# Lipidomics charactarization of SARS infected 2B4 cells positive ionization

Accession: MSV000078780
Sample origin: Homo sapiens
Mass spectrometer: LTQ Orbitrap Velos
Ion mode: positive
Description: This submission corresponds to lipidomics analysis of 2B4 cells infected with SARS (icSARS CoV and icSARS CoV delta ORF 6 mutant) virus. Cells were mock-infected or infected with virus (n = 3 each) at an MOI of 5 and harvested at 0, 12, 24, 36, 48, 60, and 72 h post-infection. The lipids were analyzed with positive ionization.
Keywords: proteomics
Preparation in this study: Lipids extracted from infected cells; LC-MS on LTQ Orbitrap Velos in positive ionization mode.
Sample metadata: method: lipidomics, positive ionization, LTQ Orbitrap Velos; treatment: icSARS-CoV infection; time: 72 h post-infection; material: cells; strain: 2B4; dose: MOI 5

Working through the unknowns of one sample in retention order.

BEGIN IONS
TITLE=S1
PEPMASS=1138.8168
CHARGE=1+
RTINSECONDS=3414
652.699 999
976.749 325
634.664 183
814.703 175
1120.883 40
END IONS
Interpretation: Tentative composition C60H116NO18+. A better scan would help confirm this.

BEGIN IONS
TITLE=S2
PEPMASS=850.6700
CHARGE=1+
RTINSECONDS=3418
791.666 999 C49H92O5P+ (loss of CHNO2)
709.661 599 C45H90O3P+ (loss of C5H3NO4)
184.014 364
577.573 192 C42H73+
551.532 119
792.670 105
790.732 81
651.649 52
END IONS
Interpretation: Tentative composition C50H93NO7P+. A better scan would help confirm this.

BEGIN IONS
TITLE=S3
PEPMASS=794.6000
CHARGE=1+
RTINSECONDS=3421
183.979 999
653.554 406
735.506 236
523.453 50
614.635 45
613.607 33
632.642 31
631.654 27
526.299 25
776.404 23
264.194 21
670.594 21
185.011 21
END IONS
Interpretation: Tentative composition C46H85NO7P+. A better scan would help confirm this.

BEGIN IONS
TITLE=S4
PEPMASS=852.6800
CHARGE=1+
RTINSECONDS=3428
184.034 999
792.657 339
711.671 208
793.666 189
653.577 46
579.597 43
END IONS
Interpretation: Tentative composition C50H95NO7P+.

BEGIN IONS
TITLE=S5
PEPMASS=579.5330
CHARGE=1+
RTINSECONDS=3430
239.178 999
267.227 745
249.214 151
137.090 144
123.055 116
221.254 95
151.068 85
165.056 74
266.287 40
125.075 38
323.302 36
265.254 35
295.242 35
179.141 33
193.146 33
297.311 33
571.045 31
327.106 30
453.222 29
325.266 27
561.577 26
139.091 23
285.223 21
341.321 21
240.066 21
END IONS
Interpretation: The ion is C37H71O4+. A better scan would help confirm this.

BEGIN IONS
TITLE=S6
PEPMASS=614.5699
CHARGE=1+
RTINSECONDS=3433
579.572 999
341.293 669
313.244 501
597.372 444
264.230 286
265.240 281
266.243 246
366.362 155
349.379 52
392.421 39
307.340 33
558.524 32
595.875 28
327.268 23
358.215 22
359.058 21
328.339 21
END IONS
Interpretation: Tentative composition C37H76NO5+.

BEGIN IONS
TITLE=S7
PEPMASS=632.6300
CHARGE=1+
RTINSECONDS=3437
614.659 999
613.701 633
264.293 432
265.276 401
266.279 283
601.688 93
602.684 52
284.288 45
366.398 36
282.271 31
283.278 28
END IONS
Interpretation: The ion is C42H82NO2+. A better scan would help confirm this. Some main peaks are unassigned, so the spectrum may be mixed.

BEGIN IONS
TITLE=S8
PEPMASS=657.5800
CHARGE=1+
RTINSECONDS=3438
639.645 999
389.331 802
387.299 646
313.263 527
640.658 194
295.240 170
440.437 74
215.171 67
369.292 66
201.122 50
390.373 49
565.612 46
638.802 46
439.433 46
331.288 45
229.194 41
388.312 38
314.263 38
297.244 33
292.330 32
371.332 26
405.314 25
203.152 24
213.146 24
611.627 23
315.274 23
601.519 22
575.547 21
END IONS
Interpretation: The ion is C43H77O4+. A better scan would help confirm this. Some main peaks are unassigned, so the spectrum may be mixed.

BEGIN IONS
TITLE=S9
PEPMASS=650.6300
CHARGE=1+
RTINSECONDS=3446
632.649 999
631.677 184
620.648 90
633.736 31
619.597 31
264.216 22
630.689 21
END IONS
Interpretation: Reads as inorganic or metal-containing ion.

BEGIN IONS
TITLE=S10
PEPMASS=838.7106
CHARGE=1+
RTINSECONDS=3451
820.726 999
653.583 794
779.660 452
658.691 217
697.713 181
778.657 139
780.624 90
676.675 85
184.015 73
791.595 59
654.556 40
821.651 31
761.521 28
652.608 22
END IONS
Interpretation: Tentative composition C50H96NO8+. A better scan would help confirm this.

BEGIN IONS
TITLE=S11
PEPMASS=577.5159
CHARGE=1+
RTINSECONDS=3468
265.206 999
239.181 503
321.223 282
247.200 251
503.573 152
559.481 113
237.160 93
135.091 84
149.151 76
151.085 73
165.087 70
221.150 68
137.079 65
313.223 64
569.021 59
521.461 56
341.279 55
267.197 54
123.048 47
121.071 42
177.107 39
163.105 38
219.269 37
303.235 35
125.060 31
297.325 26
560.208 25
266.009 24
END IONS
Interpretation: Tentative composition C37H69O4+. A better scan would help confirm this.

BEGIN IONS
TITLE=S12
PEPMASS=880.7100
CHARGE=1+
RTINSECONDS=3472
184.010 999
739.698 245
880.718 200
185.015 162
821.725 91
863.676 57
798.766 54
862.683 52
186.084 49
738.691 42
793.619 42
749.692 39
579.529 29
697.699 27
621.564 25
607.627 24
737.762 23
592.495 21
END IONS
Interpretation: The ion is C52H99NO7P+. A better scan would help confirm this. Some main peaks are unassigned, so the spectrum may be mixed.

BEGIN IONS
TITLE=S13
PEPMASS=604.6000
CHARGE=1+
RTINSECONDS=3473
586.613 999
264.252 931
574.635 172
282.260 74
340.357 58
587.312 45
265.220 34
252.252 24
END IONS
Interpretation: Reads as inorganic or metal-containing ion.

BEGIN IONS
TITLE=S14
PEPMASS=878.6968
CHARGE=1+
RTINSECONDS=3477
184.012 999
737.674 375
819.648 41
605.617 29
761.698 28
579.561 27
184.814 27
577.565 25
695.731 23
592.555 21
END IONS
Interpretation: Tentative composition C52H97NO7P+. A better scan would help confirm this.

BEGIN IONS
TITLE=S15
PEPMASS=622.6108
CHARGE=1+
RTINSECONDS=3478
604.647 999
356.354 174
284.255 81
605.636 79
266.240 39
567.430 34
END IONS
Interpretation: The ion is C40H80NO3+. A better scan would help confirm this.

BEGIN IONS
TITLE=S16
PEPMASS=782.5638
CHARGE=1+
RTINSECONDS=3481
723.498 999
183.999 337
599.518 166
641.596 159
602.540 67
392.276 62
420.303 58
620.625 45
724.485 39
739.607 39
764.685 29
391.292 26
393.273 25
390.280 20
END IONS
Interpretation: Tentative composition C42H82NNaO8P+.

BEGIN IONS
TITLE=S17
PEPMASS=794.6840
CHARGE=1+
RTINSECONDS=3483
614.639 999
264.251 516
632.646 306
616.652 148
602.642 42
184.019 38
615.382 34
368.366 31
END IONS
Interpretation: Tentative composition C48H92NO7+. A better scan would help confirm this.

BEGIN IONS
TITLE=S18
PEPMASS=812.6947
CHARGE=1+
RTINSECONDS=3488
794.681 999 C48H92NO7+ (loss of H2O)
632.674 202
627.574 192
650.670 127 C47H86+•
795.367 45
184.033 31
END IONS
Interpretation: Likely the lipid HexCer 42:1;O2 (C48H93NO8, [M+H]+).

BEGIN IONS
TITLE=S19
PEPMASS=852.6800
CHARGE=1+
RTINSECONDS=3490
711.667 999 C48H87O3+ (loss of C2H8NO4P)
184.038 211 C11H6NO2+
792.650 28
END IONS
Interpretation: Likely the lipid PC O-42:4 (C50H94NO7P, [M+H]+). A better scan would help confirm this.
